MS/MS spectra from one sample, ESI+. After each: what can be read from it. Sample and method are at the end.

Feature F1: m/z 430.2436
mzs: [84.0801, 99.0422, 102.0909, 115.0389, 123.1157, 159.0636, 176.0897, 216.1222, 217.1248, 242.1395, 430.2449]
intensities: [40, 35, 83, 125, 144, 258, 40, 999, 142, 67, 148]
label: ["C5H10N+ tetrahydropyridinium (piperidine type)", null, "C5H12NO+", "C5H7O3+ from *C(=O)CCC(=O)OC", "C9H15+", null, null, "C10H18NO4+", null, "C12H20NO4+", "C21H36NO8+ (precursor)"]
Interpretation: Likely COC(=O)CCC(=O)OCCN1C(C)(C)CC(OC(=O)CCC(=O)OC)CC1(C)C (C21H35NO8, [M+H]+). Class: Carboxylic acids and derivatives. (p = 0.78). Retention time: 233 s.
Ranked candidates for C21H35NO8 [M+H]+: 0.78 COC(=O)CCC(=O)OCCN1C(C)(C)CC(OC(=O)CCC(=O)OC)CC1(C)C; 0.22 other

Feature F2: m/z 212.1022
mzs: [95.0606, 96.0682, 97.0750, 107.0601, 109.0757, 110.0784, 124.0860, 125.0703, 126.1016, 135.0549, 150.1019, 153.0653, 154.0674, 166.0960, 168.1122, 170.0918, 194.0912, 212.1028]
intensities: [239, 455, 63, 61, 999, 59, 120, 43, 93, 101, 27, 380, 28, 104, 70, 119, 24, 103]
label: ["C5H7N2+ from *Cc1cncn1C", null, "C5H9N2+ from *Cc1cncn1C", "C6H7N2+", "C6H9N2+", null, "C6H10N3+ (loss of C3H4O3)", "C6H9N2O+ (loss of C3H5NO2)", "C6H12N3+ (loss of C3H2O3)", "C7H7N2O+ (loss of C2H7NO2)", null, "C7H9N2O2+ from *C(Cc1cncn1C)C(=O)O", null, null, "C8H14N3O+ (loss of CO2)", "C7H12N3O2+ (loss of C2H2O)", null, "C9H14N3O3+ (precursor)"]
Interpretation: Likely N-Acetyl-3-methylhistidine, CC(=O)NC(Cc1cncn1C)C(=O)O (C9H13N3O3, [M+H]+). Class: Carboxylic acids and derivatives. (p = 0.78). Retention time: 12 s.
Ranked candidates for C9H13N3O3 [M+H]+: 0.78 N-Acetyl-3-methylhistidine, CC(=O)NC(Cc1cncn1C)C(=O)O; 0.03 N-Acetyl-1-methyl-histidine, CC(=O)NC(Cc1cn(C)cn1)C(=O)O; 0.19 other

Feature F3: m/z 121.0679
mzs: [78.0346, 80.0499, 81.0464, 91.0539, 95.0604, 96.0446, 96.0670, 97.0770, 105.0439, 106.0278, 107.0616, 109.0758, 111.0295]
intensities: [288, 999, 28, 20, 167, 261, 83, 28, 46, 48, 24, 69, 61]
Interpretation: No annotation. Retention time: 19 s.

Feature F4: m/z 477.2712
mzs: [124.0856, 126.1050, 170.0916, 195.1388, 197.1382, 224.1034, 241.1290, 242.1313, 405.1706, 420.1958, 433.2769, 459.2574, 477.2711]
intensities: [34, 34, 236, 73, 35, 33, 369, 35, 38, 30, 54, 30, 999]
label: [null, null, "C7H12N3O2+", null, "C9H17N4O+", "C10H14N3O3+", "C10H17N4O3+", null, null, null, null, "C24H35N4O5+ (loss of H2O)", "C24H37N4O6+ (precursor)"]
Interpretation: C24H37N4O6+; most likely C24H36N4O6 as [M+H]+. No structure assigned. (p = 0.74). Retention time: 256 s.

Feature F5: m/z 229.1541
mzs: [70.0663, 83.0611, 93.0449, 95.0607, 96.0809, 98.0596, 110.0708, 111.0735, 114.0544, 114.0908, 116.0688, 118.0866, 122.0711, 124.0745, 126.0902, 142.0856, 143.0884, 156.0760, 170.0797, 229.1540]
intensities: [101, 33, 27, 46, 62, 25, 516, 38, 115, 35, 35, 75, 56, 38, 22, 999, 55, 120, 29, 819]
label: [null, null, null, "C5H7N2+", "C6H10N+", null, null, null, "C5H8NO2+", null, null, "C5H12NO2+", null, null, null, "C7H12NO2+ (loss of C4H9NO)", null, null, null, "C11H21N2O3+ (precursor)"]
Interpretation: Likely Tmap, CC(C(=O)N1CCCC1C(=O)[O-])[N+](C)(C)C (C11H21N2O3, [M]+). (p = 0.77). Retention time: 16 s.
Ranked candidates for C11H20N2O3 [M]+: 0.77 Tmap, CC(C(=O)N1CCCC1C(=O)[O-])[N+](C)(C)C; 0.23 other

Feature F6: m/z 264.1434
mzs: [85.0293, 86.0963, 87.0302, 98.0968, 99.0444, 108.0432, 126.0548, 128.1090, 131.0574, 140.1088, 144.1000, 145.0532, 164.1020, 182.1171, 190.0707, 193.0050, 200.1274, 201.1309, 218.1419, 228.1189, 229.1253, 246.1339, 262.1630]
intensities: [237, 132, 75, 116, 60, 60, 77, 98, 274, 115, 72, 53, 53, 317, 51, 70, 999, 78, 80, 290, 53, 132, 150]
label: [null, "C5H12N+", null, "C6H12N+", "C5H7O2+", "C6H6NO+", "C6H8NO2+", null, null, null, null, null, null, "C10H16NO2+ (loss of CH6O4)", "C7H12NO5+ (loss of C4H10O)", null, "C10H18NO3+ (loss of CH2O2 + H2O)", null, null, null, null, "C11H20NO5+ (loss of H2O)", null]
Interpretation: Best ion formula, uncertain: C11H22NO6+. The call may need more than this one scan. (p = 0.57). Retention time: 23 s.

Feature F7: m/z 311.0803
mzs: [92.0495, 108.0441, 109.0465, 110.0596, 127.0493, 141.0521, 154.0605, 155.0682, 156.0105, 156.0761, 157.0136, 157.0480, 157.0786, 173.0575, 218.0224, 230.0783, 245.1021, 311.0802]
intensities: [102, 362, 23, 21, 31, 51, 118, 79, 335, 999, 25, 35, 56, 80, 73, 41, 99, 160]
label: ["C6H6N+ from *c1ccc(N)cc1", "C6H6NO+", null, null, null, null, "C6H8N3O2+ from *Nc1cc(OC)nc(OC)n1", null, "C6H6NO2S+ from *S(=O)(=O)c1ccc(N)cc1", "C6H10N3O2+ from *Nc1cc(OC)nc(OC)n1", null, null, null, null, "C6H8N3O4S+ from *S(=O)(=O)Nc1cc(OC)nc(OC)n1", null, "C12H13N4O2+ (loss of H2O2S)", "C12H15N4O4S+ (precursor)"]
Interpretation: Likely Sulfadimethoxine, COc1cc(NS(=O)(=O)c2ccc(N)cc2)nc(OC)n1 (C12H14N4O4S, [M+H]+). Class: Benzene and substituted derivatives. (p = 0.79). Retention time: 260 s.
Ranked candidates for C12H14N4O4S [M+H]+: 0.79 Sulfadimethoxine, COc1cc(NS(=O)(=O)c2ccc(N)cc2)nc(OC)n1; 0.09 sulphamoprine, COc1cc(OC)nc(NS(=O)(=O)c2ccc(N)cc2)n1; 0.05 Sulfadoxine, COc1ncnc(NS(=O)(=O)c2ccc(N)cc2)c1OC; 0.07 other

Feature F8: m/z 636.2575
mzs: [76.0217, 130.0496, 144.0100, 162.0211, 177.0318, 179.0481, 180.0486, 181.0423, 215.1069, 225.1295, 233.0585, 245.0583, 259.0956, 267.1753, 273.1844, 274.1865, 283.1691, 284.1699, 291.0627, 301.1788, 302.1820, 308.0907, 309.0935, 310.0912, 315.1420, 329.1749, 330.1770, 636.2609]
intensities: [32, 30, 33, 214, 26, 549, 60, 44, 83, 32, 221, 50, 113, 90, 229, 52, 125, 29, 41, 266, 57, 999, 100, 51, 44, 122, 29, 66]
label: [null, null, null, "C5H8NO3S+", null, null, null, "C8H9N2OS+", "C14H15O2+", null, null, null, null, null, "C18H25O2+", null, null, null, "C10H15N2O6S+", "C19H25O3+", null, null, null, "C14H16NO7+", null, null, null, "C30H42N3O10S+ (precursor)"]
Interpretation: Best ion formula, uncertain: C30H42N3O10S+. Class: Carboxylic acids and derivatives. (p = 0.69). Retention time: 275 s.
Ranked candidates for C30H41N3O10S [M+H]+: 0.07 CC(C)c1cc2c(c(O)c1O)C13CCCC(C)(C)C1C(OC3=O)C2SCC(NC(=O)CCC(N)C(=O)O)C(=O)NCC(=O)O (in silico); 0.04 CC(C)c1cc2c(c(O)c1O)C13CCCC(C)(C)C1C(SCC(NC(=O)CCC(N)C(=O)O)C(=O)NCC(=O)O)C2OC3=O (in silico); 0.89 other

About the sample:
Source given for the study: food metagenome
MS platform: maXis
Preparation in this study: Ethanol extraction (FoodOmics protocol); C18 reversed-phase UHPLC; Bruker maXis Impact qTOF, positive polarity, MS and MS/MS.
Study design: Food and beverage samples (tea, coffee, tomato, meat, milk and yogurt) were profiled by untargeted LC-MS/MS as part of a FoodOmics class project. The design is mainly a survey of food types, with some time-course tomato samples.
Method: C18 reversed-phase UHPLC, maXis Impact, positive mode
Material: turkey
Extract: ethanol
Dataset: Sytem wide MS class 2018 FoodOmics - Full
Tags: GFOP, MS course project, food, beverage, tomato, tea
